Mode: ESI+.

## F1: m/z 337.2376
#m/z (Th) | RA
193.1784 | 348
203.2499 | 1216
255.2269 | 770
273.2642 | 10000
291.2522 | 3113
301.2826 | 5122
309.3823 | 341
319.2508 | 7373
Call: The ion is C20H33O4+. This scan alone may not settle the call. Much of the strong signal is not assigned to this ion. Retention 3.2 min.

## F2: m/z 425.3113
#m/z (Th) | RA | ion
99.0802 | 700 | C6H11O+
101.0597 | 6288 | C5H9O2+
102.0629 | 2571 | 
115.0749 | 1539 | C6H11O2+
117.0912 | 10000 | C6H13O2+
175.1331 | 4176 | C9H19O3+
211.0751 | 2092 | 
222.2197 | 731 | 
233.1749 | 1195 | C12H25O4+
305.1165 | 1172 | 
317.1177 | 799 | 
331.0239 | 808 | 
339.2556 | 738 | 
402.6655 | 651 | 
Call: [M+H]+ of C21H44O8, probably PPG (7), CC(O)COC(C)COC(C)COC(C)COC(C)COC(C)COC(C)CO. Confidence 0.77. Retention 3.3 min.
Chance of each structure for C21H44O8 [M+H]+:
- 0.77 PPG (7), CC(O)COC(C)COC(C)COC(C)COC(C)COC(C)COC(C)CO
- 0.23 not listed

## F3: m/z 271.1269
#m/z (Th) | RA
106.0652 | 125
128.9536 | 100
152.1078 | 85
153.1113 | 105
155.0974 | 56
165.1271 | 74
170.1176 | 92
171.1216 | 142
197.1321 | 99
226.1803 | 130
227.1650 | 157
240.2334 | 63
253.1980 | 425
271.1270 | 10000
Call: Small ions: 106.0652 C7H8N+. Retention 2.9 min.

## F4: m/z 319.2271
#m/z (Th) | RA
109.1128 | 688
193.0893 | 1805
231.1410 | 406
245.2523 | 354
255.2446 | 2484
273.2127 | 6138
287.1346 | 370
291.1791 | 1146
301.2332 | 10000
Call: The ion is C20H31O3+. This scan alone may not settle the call. Much of the strong signal is not assigned to this ion. Retention 3.7 min.

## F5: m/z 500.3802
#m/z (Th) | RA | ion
101.0960 | 387 | 
115.0754 | 2026 | C6H11O2+
117.0911 | 10000 | C6H13O2+
135.0809 | 564 | C9H11O+
151.0340 | 655 | 
175.1330 | 3054 | C9H19O3+
233.1752 | 1160 | C12H25O4+
Call: [M+NH4]+ of C24H50O9, probably PPG (8), CC(O)COC(C)COC(C)COC(C)COC(C)COC(C)COC(C)COC(C)CO. Class: Organooxygen compounds. Confidence 0.75. Retention 3.5 min.
Chance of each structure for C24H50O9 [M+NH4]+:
- 0.75 PPG (8), CC(O)COC(C)COC(C)COC(C)COC(C)COC(C)COC(C)COC(C)CO
- 0.05 OCCCOCCCOCCCOCCCOCCCOCCCOCCCOCCCO
- 0.04 CC(O)COC(C)COC(C)COC(C)COCC(C)OCC(C)OCC(C)OCC(C)O
- 0.16 not listed

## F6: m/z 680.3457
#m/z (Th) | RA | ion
100.1122 | 895 | C6H14N+
106.0653 | 10000 | C7H8N+
107.0704 | 2400 | 
132.0446 | 1376 | C8H6NO+
199.1233 | 6606 | C13H15N2+
225.1027 | 8481 | C14H13N2O+
238.1078 | 3240 | C12H16NO4+
269.1289 | 1888 | C16H17N2O2+
324.2076 | 1160 | C20H26N3O+
331.1654 | 930 | C18H23N2O4+
350.1868 | 963 | C21H24N3O2+
449.1972 | 3384 | 
462.2024 | 873 | C26H28N3O5+
467.2081 | 995 | C28H27N4O3+
Call: Likely formula C39H45N5O6 ([M+H]+, ion C39H46N5O6+). Confidence 0.76. Retention 3.7 min.

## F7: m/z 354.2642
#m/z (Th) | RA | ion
103.0754 | 386 | 
155.1427 | 984 | C10H19O+
167.9936 | 377 | 
236.2010 | 813 | C15H26NO+
254.2119 | 1885 | C15H28NO2+
273.2218 | 10000 | C19H29O+
319.2284 | 976 | C20H31O3+
336.2907 | 497 | 
Call: Likely formula C20H32O4 ([M+NH4]+, ion C20H36NO4+). Confidence 0.79. Retention 3.7 min.
Chance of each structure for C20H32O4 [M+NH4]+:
- 0.16 Dihydroagathic acid, C=C1CCC2C(C)(C(=O)O)CCCC2(C)C1CCC(C)CC(=O)O
- 0.06 CC1(C(=O)O)CCCC2(C)C3CCC4CC3(CCC12)CC4(O)CO
- 0.03 CC1CC2OC(=O)C3(C)CCCC(C)(C23)C1(O)CCC1CCOC1
- 0.75 not listed

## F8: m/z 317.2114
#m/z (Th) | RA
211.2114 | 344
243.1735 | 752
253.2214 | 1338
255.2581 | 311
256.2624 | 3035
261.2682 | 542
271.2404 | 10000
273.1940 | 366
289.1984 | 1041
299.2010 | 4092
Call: Ion formula probably C20H29O3+. Much of the strong signal is not assigned to this ion. Retention 3.2 min.

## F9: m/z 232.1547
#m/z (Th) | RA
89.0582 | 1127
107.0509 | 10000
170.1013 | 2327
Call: Ion formula probably C11H22NO4+. This scan alone may not settle the call. Much of the strong signal is not assigned to this ion. Retention 3.0 min.

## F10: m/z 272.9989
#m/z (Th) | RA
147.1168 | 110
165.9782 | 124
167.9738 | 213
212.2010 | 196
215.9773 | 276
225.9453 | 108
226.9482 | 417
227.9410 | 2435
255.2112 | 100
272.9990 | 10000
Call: Reads as inorganic or metal-containing ion. Confidence 0.80. Retention 3.6 min.

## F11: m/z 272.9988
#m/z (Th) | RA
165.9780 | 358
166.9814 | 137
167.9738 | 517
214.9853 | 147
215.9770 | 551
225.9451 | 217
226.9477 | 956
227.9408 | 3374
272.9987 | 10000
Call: Reads as inorganic or metal-containing ion. Confidence 0.80. Retention 3.8 min.

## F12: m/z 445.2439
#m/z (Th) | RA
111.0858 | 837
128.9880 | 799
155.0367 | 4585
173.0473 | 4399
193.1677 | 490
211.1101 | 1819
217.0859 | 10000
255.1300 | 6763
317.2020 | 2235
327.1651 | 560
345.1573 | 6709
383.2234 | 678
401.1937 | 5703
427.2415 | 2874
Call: Ion formula probably C22H37O9+. This ion alone may not settle the call. Much of the strong signal is not assigned to this ion. Retention 3.6 min.

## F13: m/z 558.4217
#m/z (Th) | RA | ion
99.0810 | 668 | C6H11O+
101.0599 | 365 | 
101.0962 | 336 | 
115.0755 | 2440 | C6H11O2+
117.0911 | 10000 | C6H13O2+
171.1385 | 375 | 
175.1333 | 3271 | C9H19O3+
233.1752 | 964 | C12H25O4+
Call: Tentatively PPG (9), CC(O)COC(C)COC(C)COC(C)COC(C)COC(C)COC(C)COC(C)COC(C)CO (C27H56O10, [M+NH4]+). Class: Organooxygen compounds. Confidence 0.66. Retention 3.7 min.
Chance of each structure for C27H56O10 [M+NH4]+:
- 0.66 PPG (9), CC(O)COC(C)COC(C)COC(C)COC(C)COC(C)COC(C)COC(C)COC(C)CO
- 0.34 not listed

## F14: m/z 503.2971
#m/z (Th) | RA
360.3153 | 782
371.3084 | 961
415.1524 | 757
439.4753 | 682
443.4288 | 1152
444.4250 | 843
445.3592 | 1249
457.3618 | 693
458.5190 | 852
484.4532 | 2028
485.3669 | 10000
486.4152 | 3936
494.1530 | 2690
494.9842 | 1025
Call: Ion formula probably C24H43N2O9+. This ion alone may not settle the call. Much of the strong signal is not assigned to this ion. Retention 3.5 min.

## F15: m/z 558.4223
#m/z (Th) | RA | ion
99.0804 | 472 | C6H11O+
115.0754 | 1200 | C6H11O2+
117.0912 | 10000 | C6H13O2+
175.1333 | 3191 | C9H19O3+
233.1754 | 1041 | C12H25O4+
Call: Tentatively PPG (9), CC(O)COC(C)COC(C)COC(C)COC(C)COC(C)COC(C)COC(C)COC(C)CO (C27H56O10, [M+NH4]+). Class: Organooxygen compounds. Confidence 0.67. Retention 3.6 min.
Chance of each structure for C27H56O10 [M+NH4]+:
- 0.67 PPG (9), CC(O)COC(C)COC(C)COC(C)COC(C)COC(C)COC(C)COC(C)COC(C)CO
- 0.33 not listed

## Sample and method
Sample origin: Homo sapiens
Mass spectrometer: LTQ Orbitrap Velos
Study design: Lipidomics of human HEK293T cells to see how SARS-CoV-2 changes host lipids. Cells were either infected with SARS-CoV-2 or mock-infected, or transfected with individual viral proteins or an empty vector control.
Sample: material: cells; strain: HEK293T; time: 48 h; treatment: viral protein NSP5 C145A mutant plasmid
Dataset: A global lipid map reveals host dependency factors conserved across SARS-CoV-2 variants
